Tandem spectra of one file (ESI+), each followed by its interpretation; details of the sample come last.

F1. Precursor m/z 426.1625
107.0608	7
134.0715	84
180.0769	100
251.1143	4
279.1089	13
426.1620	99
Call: Small ions: 134.0715 C7H8N3+, 107.0608 C6H7N2+. Candidate ion formulas, none certain: C17H24N5O8+, score 0.34. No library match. Retention time: 12.9 min.

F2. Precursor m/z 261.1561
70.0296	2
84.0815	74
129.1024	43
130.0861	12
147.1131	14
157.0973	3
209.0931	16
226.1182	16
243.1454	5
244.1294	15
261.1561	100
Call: Tentatively Asparaginyl-Lysine, NCCCCC(NC(=O)C(N)CC(N)=O)C(=O)O or a related isomer (C10H20N4O4, [M+H]+). Retention time: 13.1 min.
Annotated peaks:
84.0815 = C5H10N+
129.1024 = C6H13N2O+
130.0861 = C6H12NO2+
147.1131 = C6H15N2O2+
157.0973 = C7H13N2O2+
226.1182 = C10H16N3O3+ (H2O + NH3 lost)
243.1454 = C10H19N4O3+ (H2O lost)
244.1294 = C10H18N3O4+ (NH3 lost)
261.1561 = C10H21N4O4+ precursor
Possible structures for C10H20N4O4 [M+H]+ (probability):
0.65 Asparaginyl-Lysine, NCCCCC(NC(=O)C(N)CC(N)=O)C(=O)O
0.35 something else

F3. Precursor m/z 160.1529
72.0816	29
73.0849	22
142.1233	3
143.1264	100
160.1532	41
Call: Ion formula C8H19N2O+; adduct and structure open. The selected precursor is its M+1 isotope peak. Retention time: 13.4 min.

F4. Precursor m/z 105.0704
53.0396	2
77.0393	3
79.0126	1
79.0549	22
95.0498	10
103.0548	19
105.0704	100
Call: Ion formula C8H9+; adduct and structure open. Retention time: 13.5 min.

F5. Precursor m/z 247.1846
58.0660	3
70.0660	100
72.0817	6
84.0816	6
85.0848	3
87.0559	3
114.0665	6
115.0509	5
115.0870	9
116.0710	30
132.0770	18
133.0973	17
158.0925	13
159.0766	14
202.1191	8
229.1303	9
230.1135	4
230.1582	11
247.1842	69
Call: Tentatively N8-succinylspermidine, NCCCNCCCCNC(=O)CCC(=O)O (C11H23N3O3, [M+H]+). The selected precursor is its M+1 isotope peak. The spectrum may be mixed. Retention time: 13.6 min.

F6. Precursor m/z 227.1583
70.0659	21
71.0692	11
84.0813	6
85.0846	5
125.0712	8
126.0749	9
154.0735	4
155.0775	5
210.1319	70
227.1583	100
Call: Ion formula C11H20N3O2+; adduct and structure open. The selected precursor is its M+1 isotope peak. Retention time: 14.3 min.

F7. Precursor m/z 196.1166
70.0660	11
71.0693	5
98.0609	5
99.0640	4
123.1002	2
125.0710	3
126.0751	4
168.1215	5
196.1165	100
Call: Losses from the precursor: CO to 168.1215. Small ions: 70.0660 C4H8N+. Formula: undetermined. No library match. Retention time: 14.6 min.

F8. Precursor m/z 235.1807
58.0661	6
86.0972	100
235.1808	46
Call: Ion C14H23N2O+, likely [M+H]+ of C14H22N2O; structure open. Retention time: 14.8 min.
Annotated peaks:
58.0661 = C3H8N+
86.0972 = C5H12N+
235.1808 = C14H23N2O+ precursor

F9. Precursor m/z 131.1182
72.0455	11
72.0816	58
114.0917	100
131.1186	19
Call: Tentatively N-acetylputrescine, CC(=O)NCCCCN (C6H14N2O, [M+H]+). Likely class: Carboximidic acids and derivatives. Retention time: 15.2 min.
Annotated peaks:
72.0455 = C3H6NO+ (C3H9N lost)
72.0816 = C4H10N+ (C2H5NO lost)
114.0917 = C6H12NO+ (NH3 lost)
131.1186 = C6H15N2O+ precursor
Possible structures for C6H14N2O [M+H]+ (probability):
0.53 N-acetylputrescine, CC(=O)NCCCCN
0.47 something else

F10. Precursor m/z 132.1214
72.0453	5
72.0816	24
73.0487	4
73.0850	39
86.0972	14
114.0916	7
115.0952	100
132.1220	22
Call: Ion formula C6H15N2O+; adduct and structure open. The selected precursor is its M+1 isotope peak. Retention time: 15.5 min.

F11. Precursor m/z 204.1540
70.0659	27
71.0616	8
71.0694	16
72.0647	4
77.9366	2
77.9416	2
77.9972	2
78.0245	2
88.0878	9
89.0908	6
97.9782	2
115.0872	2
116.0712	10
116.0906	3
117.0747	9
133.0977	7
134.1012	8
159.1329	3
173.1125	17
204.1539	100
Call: Losses from the precursor: CH5N to 173.1125, CH3NO to 159.1329. Small ions: 88.0878 C3H10N3+, 70.0659 C4H8N+. Formula: undetermined. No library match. Retention time: 16.4 min.

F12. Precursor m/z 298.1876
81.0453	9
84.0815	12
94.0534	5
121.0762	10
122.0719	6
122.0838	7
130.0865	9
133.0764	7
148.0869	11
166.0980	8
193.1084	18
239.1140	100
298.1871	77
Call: [M]+ of C13H24N5O3, probably Diphthamide, C[N+](C)(C)C(CCc1nc(CC(N)C(=O)O)c[nH]1)C(N)=O. Retention time: 16.8 min.
Annotated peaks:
81.0453 = C4H5N2+
84.0815 = C5H10N+
121.0762 = C7H9N2+
122.0719 = C6H8N3+
130.0865 = C6H12NO2+
133.0764 = C8H9N2+
148.0869 = C8H10N3+
166.0980 = C8H12N3O+
193.1084 = C9H13N4O+
239.1140 = C10H15N4O3+ (piece *C(CCc1nc(CC(N)C(=O)O)c[nH]1)C(N)=O)
298.1871 = C13H24N5O3+ precursor
Possible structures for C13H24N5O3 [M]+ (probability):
0.71 Diphthamide, C[N+](C)(C)C(CCc1nc(CC(N)C(=O)O)c[nH]1)C(N)=O
0.29 something else

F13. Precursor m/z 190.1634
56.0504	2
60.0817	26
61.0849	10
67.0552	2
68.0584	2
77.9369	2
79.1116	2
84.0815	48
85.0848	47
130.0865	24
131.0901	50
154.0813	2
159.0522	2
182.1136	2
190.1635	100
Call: Ion formula C9H21N2O2+; adduct and structure open. The selected precursor is its M+1 isotope peak. Retention time: 17.1 min.

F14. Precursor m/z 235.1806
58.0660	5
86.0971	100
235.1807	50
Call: Ion C14H23N2O+, likely [M+H]+ of C14H22N2O; structure open. Retention time: 17.2 min.
Annotated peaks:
58.0660 = C3H8N+
86.0971 = C5H12N+
235.1807 = C14H23N2O+ precursor

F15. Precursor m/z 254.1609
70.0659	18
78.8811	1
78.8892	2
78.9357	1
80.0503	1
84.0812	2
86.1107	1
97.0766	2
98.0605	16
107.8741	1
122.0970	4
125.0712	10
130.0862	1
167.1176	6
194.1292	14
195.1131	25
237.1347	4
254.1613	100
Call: Tentatively Verpacamide A, NC(N)=NCCCC1NC(=O)C2CCCN2C1=O or a related isomer (C11H19N5O2, [M+H]+). Retention time: 17.3 min.
Annotated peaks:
70.0659 = C4H8N+
84.0812 = C5H10N+
97.0766 = C5H9N2+
98.0605 = C5H8NO+
122.0970 = C8H12N+
125.0712 = C6H9N2O+
130.0862 = C6H12NO2+
167.1176 = C9H15N2O+ (C2H5N3O lost)
194.1292 = C10H16N3O+ (CH4N2O lost)
195.1131 = C10H15N2O2+ (CH5N3 lost)
237.1347 = C11H17N4O2+ (NH3 lost)
254.1613 = C11H20N5O2+ precursor
Possible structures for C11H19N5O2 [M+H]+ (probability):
0.67 Verpacamide A, NC(N)=NCCCC1NC(=O)C2CCCN2C1=O
0.33 something else

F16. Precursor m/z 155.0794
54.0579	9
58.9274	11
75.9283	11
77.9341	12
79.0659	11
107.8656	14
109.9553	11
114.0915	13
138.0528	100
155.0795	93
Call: Best ion formula, uncertain: C5H12N2NaO2+. Retention time: 17.4 min.
Annotated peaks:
138.0528 = C5H9NNaO2+ (NH3 lost)
155.0795 = C5H12N2NaO2+ precursor
Possible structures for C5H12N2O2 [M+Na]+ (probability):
0.15 Ornithine, NCCCC(N)C(=O)O
0.85 something else

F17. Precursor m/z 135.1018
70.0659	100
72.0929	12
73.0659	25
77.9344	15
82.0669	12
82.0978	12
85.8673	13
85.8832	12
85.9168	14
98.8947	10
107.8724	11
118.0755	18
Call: Losses from the precursor: NH3 to 118.0755. Small ions: 73.0659 C4H9O+, 70.0659 C4H8N+. Formula: undetermined. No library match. Retention time: 17.6 min.

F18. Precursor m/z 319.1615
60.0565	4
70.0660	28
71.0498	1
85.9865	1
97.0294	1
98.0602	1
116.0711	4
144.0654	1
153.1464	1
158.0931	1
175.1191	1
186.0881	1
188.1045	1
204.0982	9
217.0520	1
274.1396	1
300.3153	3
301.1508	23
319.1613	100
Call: Ion C12H23N4O6+, likely [M+H]+ of C12H22N4O6; structure open. Retention time: 18.1 min.
Annotated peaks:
70.0660 = C4H8N+
97.0294 = C5H5O2+
116.0711 = C5H10NO2+
204.0982 = C7H14N3O4+
274.1396 = C11H20N3O5+ (CH3NO lost)
301.1508 = C12H21N4O5+ (H2O lost)
319.1613 = C12H23N4O6+ precursor
Possible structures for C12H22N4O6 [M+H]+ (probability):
0.12 Imidazolone A, NC(CCCN=C1NC(=O)C(CC(O)C(O)CO)N1)C(=O)O
0.10 NC1=NC(CC(O)C(O)CO)C(=O)N1CCCC(N)C(=O)O
0.03 NC(CCCN=C1NC(C(=O)O)CC(C(O)CO)N1)C(=O)O (in silico)
0.03 NC(CCCN=C1NCC(C(=O)C(O)C(O)CO)N1)C(=O)O (in silico)
0.72 something else

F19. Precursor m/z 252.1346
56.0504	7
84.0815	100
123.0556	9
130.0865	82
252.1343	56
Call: Candidate ion formulas, none certain: C12H18N3O3+, score 0.66. The first would be C12H17N3O3 as [M+H]+. Assuming C12H18N3O3+: assigned ions: 130.0865 C6H12NO2+, 123.0556 C6H7N2O+, 84.0815 C5H10N+, 56.0504 C3H6N+. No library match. Retention time: 18.3 min.

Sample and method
Organism: Homo sapiens
Instrument: Thermo Q Exactive HF hybrid Orbitrap
Sample: clinical group: peanut allergic; material: feces; time: infancy; chromatography: HILIC; SeQuant ZIC-pHILIC (150 x 2.1 mm,5um); allergic infant: Allergic infant
Study: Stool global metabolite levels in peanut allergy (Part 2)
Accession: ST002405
